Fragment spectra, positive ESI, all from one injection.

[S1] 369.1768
1) 116.0706 [100] = C5H10NO2+
2) 197.0921 [63] = C9H13N2O3+
3) 173.0922 [35] = C7H13N2O3+
4) 127.0864 [17] = C6H11N2O+
5) 254.1129 [8] = C11H16N3O4+
6) 351.1667 [6] = C16H23N4O5+
7) 155.0813 [3]
Ion formula probably C16H25N4O6+. (p = 0.85). Retention time: 4.9 min.

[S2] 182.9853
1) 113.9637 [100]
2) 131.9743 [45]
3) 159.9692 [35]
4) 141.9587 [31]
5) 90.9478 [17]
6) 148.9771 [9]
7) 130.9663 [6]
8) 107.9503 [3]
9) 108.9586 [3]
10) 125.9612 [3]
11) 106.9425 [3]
Reads as inorganic or metal-containing ion. (p = 0.80). Retention time: 5.0 min.

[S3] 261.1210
1) 261.1218 [100] = C12H18N2NaO3+ (precursor)
2) 136.0758 [36] = C8H10NO+
3) 188.0710 [14] = C11H10NO2+
4) 107.0494 [14] = C7H7O+
5) 170.0598 [10] = C11H8NO+
6) 233.1285 [8]
7) 155.0814 [7] = C7H11N2O2+
8) 98.0600 [3] = C5H8NO+
9) 86.0965 [3] = C5H12N+
10) 145.0759 [2] = C9H9N2+
11) 237.9074 [2]
12) 147.0446 [2] = C9H7O2+
13) 113.0713 [2] = C5H9N2O+
14) 188.1064 [2] = C12H14NO+
15) 215.1185 [1]
Ion formula probably C12H18N2NaO3+. Another ion of the same compound would help confirm this. (p = 0.74). Retention time: 5.0 min.

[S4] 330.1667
1) 86.0965 [100] = C5H12N+
2) 199.0714 [90] = C8H11N2O4+
3) 181.0608 [41] = C8H9N2O3+
4) 211.1082 [37] = C10H15N2O3+
5) 312.1559 [33] = C14H22N3O5+
6) 141.1023 [32] = C7H13N2O+
7) 132.1018 [21] = C6H14NO2+
8) 144.0652 [20] = C6H10NO3+
9) 125.0345 [17] = C5H5N2O2+
10) 120.0655 [13] = C4H10NO3+
11) 169.0969 [9] = C8H13N2O2+
12) 157.0610 [8] = C6H9N2O3+
13) 129.0657 [7] = C5H9N2O2+
14) 85.0398 [7] = C3H5N2O+
15) 284.1592 [6] = C13H22N3O4+
16) 102.0553 [4]
C14H24N3O6+; most likely C14H23N3O6 as [M+H]+. No structure assigned. (p = 0.84). Retention time: 5.1 min.
Structure candidates for C14H23N3O6 [M+H]+, most likely first: CC(C)CC1NC(=O)C(CC(=O)NC(C(=O)O)C(C)O)NC1=O (in silico) 0.11 | none of these 0.89

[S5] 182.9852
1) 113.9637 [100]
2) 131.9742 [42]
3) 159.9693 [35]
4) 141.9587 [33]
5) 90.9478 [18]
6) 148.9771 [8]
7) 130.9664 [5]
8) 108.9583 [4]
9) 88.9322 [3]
Reads as inorganic or metal-containing ion. (p = 0.80). Retention time: 5.2 min.

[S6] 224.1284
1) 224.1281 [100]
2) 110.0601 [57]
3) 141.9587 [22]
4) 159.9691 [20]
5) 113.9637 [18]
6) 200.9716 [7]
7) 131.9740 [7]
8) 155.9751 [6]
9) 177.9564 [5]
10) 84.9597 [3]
Ion formula probably C12H18NO3+. Retention time: 5.2 min.

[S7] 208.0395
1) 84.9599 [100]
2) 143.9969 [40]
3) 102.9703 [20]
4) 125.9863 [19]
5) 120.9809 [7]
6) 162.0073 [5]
Likely calcium adduct ion: CaC7H10N3O2+. (p = 0.80). Retention time: 5.2 min.

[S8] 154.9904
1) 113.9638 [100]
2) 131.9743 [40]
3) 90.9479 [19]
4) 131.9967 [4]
Reads as inorganic or metal-containing ion. (p = 0.80). Retention time: 5.2 min.

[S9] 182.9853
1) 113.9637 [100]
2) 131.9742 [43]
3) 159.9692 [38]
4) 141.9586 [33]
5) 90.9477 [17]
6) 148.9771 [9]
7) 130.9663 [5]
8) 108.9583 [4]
Reads as inorganic or metal-containing ion. (p = 0.80). Retention time: 5.2 min.

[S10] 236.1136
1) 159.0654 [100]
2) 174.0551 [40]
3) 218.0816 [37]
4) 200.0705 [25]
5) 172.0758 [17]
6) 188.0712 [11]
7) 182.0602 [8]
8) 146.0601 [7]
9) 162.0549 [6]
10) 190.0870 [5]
The ion is C9H18NO6+. A better scan would help confirm this. Retention time: 5.3 min.

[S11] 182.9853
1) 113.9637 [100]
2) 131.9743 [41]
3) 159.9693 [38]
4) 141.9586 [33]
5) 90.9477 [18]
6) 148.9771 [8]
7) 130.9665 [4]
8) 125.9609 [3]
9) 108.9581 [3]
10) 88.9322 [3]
Reads as inorganic or metal-containing ion. (p = 0.80). Retention time: 5.3 min.

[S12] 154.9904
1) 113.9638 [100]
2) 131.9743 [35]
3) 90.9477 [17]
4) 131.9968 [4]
Reads as inorganic or metal-containing ion. (p = 0.80). Retention time: 5.3 min.

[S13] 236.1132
1) 159.0653 [100] = C7H11O4+
2) 162.0549 [19]
3) 218.0818 [8]
4) 163.0628 [6]
[M+NH4]+ of C9H14O6; best candidate, uncertain: triacetin, CC(=O)OCC(COC(C)=O)OC(C)=O. (p = 0.61). Retention time: 5.4 min.
Structure candidates for C9H14O6 [M+NH4]+, most likely first: triacetin, CC(=O)OCC(COC(C)=O)OC(C)=O 0.61 | none of these 0.39

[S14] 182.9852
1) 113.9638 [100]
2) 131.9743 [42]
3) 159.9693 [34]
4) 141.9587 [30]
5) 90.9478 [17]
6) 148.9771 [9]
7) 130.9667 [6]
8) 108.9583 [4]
Reads as inorganic or metal-containing ion. (p = 0.80). Retention time: 5.4 min.

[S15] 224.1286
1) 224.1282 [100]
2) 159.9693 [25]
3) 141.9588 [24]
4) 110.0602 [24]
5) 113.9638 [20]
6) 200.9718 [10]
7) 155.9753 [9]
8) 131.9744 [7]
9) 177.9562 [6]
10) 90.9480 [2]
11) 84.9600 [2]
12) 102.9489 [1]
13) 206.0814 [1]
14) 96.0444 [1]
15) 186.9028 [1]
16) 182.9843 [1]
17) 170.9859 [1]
The ion is C12H18NO3+. A better scan would help confirm this. Retention time: 5.4 min.

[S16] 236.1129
1) 159.0653 [100] = C7H11O4+
2) 185.0390 [21]
3) 213.0340 [7]
[M+NH4]+ of C9H14O6; best candidate, uncertain: triacetin, CC(=O)OCC(COC(C)=O)OC(C)=O. (p = 0.51). Retention time: 5.5 min.
Structure candidates for C9H14O6 [M+NH4]+, most likely first: triacetin, CC(=O)OCC(COC(C)=O)OC(C)=O 0.51 | none of these 0.49

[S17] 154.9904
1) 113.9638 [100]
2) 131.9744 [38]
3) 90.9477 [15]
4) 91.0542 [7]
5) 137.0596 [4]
Reads as inorganic or metal-containing ion. (p = 0.80). Retention time: 5.5 min.

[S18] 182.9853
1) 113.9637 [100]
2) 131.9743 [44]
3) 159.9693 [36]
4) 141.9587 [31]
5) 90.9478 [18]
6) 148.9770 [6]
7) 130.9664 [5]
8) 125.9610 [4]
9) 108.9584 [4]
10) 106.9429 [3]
Reads as inorganic or metal-containing ion. (p = 0.80). Retention time: 5.5 min.

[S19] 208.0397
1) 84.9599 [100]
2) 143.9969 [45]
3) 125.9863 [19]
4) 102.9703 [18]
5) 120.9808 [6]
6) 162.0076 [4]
Likely calcium adduct ion: CaC7H10N3O2+. (p = 0.80). Retention time: 5.7 min.

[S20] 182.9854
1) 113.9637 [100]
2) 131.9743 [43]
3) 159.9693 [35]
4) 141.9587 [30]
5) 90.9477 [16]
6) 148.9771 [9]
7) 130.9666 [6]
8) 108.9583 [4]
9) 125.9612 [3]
Reads as inorganic or metal-containing ion. (p = 0.80). Retention time: 5.7 min.

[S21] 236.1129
1) 159.0654 [100] = C7H11O4+
2) 218.0809 [21]
3) 120.0809 [5]
Likely triacetin, CC(=O)OCC(COC(C)=O)OC(C)=O (C9H14O6, [M+NH4]+). (p = 0.86). Retention time: 5.7 min.
Structure candidates for C9H14O6 [M+NH4]+, most likely first: triacetin, CC(=O)OCC(COC(C)=O)OC(C)=O 0.86 | none of these 0.14

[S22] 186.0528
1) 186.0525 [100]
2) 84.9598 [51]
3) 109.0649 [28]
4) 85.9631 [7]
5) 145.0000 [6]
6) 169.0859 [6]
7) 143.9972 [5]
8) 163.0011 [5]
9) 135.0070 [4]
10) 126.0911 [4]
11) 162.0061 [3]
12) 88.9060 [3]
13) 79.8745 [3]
Ion formula probably C9H9NNaO2+. Another ion of the same compound would help confirm this. Retention time: 5.8 min.

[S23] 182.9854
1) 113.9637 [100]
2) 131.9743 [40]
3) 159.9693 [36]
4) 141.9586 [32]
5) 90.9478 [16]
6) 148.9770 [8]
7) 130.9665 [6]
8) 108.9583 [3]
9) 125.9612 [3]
Reads as inorganic or metal-containing ion. (p = 0.80). Retention time: 5.8 min.

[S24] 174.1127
1) 86.0965 [100] = C5H12N+
2) 132.1019 [30] = C6H14NO2+
3) 128.1070 [22] = C7H14NO+
Tentatively N-acetyl-l-leucine, CC(=O)NC(CC(C)C)C(=O)O or a related isomer (C8H15NO3, [M+H]+). (p = 0.63). Retention time: 5.8 min.
Structure candidates for C8H15NO3 [M+H]+, most likely first: N-acetyl-l-leucine, CC(=O)NC(CC(C)C)C(=O)O 0.63 | N-Acetyl-allo-isoleucine, CCC(C)C(NC(C)=O)C(=O)O 0.06 | N-acetyl-d-norleucine, CCCCC(NC(C)=O)C(=O)O 0.06 | none of these 0.25

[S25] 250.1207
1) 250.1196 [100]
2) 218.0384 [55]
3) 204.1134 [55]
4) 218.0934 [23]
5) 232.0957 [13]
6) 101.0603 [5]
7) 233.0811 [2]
Neutral losses: CH4O to 218.0934. Low-mass fragments fit 101.0603 C5H9O2+. Formula: undetermined. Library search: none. Retention time: 5.8 min.

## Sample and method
Organism or sample type: Fusarium culmorum
Instrument: Q-Exactive
Preparation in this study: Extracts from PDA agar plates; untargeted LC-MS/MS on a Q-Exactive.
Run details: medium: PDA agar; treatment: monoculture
Data set: Fusarium - Serratia Interaction
Keywords: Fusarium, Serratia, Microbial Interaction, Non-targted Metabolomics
